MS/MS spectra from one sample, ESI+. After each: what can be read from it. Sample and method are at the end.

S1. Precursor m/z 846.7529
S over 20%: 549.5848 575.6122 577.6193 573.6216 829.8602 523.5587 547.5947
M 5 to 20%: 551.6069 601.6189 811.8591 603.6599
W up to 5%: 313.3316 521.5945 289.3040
The ion is C53H100NO6+. Class: Glycerolipids. This scan alone may not settle the call. RT 27.5 min.
Annotated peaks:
m/z 575.6122 C40H79O+

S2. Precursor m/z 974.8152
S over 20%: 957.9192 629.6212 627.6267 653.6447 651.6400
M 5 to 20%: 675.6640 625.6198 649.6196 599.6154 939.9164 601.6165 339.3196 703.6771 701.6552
The ion is C63H108NO6+. RT 27.6 min.

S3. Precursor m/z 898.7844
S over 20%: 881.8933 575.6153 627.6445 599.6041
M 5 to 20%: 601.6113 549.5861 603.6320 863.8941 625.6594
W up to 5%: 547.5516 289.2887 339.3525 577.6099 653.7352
Ion formula probably C57H104NO6+. RT 27.6 min.

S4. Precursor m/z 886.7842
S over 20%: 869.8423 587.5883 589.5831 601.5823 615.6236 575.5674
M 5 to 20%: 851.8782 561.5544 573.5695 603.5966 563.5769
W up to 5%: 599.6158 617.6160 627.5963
Ion formula probably C56H104NO6+. RT 27.6 min.

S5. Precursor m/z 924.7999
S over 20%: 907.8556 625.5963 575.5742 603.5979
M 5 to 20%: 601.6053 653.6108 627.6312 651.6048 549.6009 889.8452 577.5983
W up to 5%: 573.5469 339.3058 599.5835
Ion formula probably C59H106NO6+. RT 27.6 min.

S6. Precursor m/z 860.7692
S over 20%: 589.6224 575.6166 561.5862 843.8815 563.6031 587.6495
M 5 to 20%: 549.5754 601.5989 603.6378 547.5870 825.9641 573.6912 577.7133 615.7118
Ion formula probably C54H102NO6+. This scan alone may not settle the call. RT 27.6 min.

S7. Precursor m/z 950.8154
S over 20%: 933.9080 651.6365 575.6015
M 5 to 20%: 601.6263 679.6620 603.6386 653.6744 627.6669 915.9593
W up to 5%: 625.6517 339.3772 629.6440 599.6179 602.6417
Ion formula probably C61H108NO6+. RT 27.7 min.

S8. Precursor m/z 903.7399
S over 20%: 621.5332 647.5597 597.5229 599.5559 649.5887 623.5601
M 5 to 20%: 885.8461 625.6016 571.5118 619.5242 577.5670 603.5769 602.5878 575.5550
The ion is C57H100NaO6+. Class: Glycerolipids. This scan alone may not settle the call. RT 27.7 min.
Annotated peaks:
m/z 599.5559 C44H71+
m/z 649.5887 C43H78NaO2+

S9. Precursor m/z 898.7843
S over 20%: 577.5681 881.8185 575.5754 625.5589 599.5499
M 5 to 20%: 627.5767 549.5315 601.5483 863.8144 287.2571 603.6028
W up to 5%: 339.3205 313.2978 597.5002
The ion is C57H104NO6+. RT 27.7 min.

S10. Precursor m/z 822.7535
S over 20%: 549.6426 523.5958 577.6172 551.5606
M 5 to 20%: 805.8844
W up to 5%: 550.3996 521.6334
Ion formula probably C51H100NO6+. This scan alone may not settle the call. RT 27.7 min.

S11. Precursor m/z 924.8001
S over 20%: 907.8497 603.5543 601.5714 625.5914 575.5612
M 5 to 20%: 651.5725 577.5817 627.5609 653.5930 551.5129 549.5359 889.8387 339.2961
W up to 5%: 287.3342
Ion formula probably C59H106NO6+. Class: Glycerolipids. RT 27.8 min.
Annotated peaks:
m/z 601.5714 C44H73+
m/z 603.5543 C36H75O6+
m/z 625.5914 C43H77O2+
m/z 627.5609 C41H73NO3+•
m/z 651.5725 C44H75O3+

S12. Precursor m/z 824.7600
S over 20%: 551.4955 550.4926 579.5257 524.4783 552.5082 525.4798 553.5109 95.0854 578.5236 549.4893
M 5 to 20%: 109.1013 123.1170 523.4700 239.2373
Ion formula probably C51H100NO6+. What was isolated is the M+2 isotope of that ion. RT 27.8 min.

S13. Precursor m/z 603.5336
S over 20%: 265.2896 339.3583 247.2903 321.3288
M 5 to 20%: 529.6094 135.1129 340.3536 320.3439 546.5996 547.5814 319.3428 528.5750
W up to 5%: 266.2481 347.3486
Ion formula probably C39H71O4+. RT 27.8 min.

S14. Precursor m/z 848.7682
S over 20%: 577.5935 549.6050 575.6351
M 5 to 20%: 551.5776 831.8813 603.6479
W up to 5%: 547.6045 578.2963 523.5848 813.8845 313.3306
The ion is C53H102NO6+. Class: Glycerolipids. This scan alone may not settle the call. RT 27.9 min.
Annotated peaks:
m/z 551.5776 C37H75O2+
m/z 577.5935 C39H77O2+

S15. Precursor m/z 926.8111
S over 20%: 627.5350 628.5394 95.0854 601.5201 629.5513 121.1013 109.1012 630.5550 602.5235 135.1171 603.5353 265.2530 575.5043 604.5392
Ion formula probably C59H108NO6+. RT 27.9 min.
Annotated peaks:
m/z 95.0854 C7H11+
m/z 109.1012 C8H13+
m/z 121.1013 C9H13+
m/z 135.1171 C10H15+
m/z 265.2530 C18H33O+
m/z 575.5043 C37H67O4+
m/z 601.5201 C39H69O4+
m/z 603.5353 C39H71O4+
m/z 627.5350 C41H71O4+
m/z 629.5513 C41H73O4+

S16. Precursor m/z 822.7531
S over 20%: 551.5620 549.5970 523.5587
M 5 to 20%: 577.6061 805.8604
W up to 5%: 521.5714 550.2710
The ion is C51H100NO6+. This scan alone may not settle the call. RT 27.9 min.

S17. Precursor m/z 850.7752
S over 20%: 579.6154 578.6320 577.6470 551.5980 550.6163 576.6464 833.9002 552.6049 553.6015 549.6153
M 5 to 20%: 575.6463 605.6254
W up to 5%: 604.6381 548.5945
Ion formula probably C53H102NO6+. What was isolated is the M+2 isotope of that ion. RT 27.9 min.

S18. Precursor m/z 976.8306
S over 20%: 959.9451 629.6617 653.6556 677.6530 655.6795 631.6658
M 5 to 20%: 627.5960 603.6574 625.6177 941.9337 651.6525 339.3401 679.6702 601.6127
Ion formula probably C63H110NO6+. RT 27.9 min.

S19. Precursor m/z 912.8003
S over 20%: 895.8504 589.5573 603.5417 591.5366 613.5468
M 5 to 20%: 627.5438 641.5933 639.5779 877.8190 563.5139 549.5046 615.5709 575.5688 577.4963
The ion is C58H106NO6+. RT 27.9 min.

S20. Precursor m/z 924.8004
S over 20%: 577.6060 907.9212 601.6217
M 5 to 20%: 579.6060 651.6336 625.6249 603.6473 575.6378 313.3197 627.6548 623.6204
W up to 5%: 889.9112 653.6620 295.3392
Ion formula probably C59H106NO6+. RT 27.9 min.

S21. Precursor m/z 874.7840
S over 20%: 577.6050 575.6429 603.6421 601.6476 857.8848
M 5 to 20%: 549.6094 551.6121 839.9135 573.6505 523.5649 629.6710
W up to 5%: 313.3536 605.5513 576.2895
Ion formula probably C55H104NO6+. RT 28.0 min.

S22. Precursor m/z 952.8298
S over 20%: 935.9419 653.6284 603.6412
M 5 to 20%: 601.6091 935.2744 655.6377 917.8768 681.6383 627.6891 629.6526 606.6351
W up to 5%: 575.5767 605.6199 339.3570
Ion formula probably C61H110NO6+. Much of the strong signal is not assigned to this ion. RT 28.0 min.

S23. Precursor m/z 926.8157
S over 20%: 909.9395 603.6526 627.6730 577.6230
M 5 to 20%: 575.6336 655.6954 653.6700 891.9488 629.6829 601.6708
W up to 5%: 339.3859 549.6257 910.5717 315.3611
The ion is C59H108NO6+. This scan alone may not settle the call. RT 28.0 min.

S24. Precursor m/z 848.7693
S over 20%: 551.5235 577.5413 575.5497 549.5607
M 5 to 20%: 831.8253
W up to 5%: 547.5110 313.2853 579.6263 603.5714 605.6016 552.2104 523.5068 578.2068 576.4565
The ion is C53H102NO6+. This scan alone may not settle the call. RT 28.0 min.

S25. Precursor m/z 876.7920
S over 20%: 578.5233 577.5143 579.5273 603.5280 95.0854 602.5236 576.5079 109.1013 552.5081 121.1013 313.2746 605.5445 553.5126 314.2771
Ion formula probably C55H104NO6+. What was isolated is the M+2 isotope of that ion. RT 28.0 min.

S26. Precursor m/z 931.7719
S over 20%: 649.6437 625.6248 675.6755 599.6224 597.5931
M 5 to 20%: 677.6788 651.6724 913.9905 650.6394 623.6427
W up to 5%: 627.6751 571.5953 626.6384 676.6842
The ion is C59H104NaO6+. This scan alone may not settle the call. RT 28.0 min.

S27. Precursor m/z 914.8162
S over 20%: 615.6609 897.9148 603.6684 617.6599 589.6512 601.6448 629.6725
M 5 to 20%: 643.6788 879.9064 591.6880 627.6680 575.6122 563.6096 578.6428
Ion formula probably C58H108NO6+. RT 28.1 min.

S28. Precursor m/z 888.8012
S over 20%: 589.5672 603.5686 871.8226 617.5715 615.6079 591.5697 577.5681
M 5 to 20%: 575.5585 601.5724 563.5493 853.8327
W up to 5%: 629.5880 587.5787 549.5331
Ion formula probably C56H106NO6+. RT 28.1 min.

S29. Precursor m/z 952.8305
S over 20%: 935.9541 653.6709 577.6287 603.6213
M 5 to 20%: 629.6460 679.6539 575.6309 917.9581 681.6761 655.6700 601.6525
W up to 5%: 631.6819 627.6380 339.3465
The ion is C61H110NO6+. This scan alone may not settle the call. RT 28.1 min.

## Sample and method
Species: Homo sapiens
Instrument: LTQ Orbitrap Velos
Study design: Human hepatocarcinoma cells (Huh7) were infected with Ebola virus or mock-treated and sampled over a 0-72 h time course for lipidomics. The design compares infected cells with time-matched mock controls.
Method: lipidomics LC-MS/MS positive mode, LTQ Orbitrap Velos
Material: hepatocarcinoma cell line cells
Time: 24 h
Treatment: mock infection (no virus)
Extract: chloroform/methanol lipid phase (MPLEx)
Title: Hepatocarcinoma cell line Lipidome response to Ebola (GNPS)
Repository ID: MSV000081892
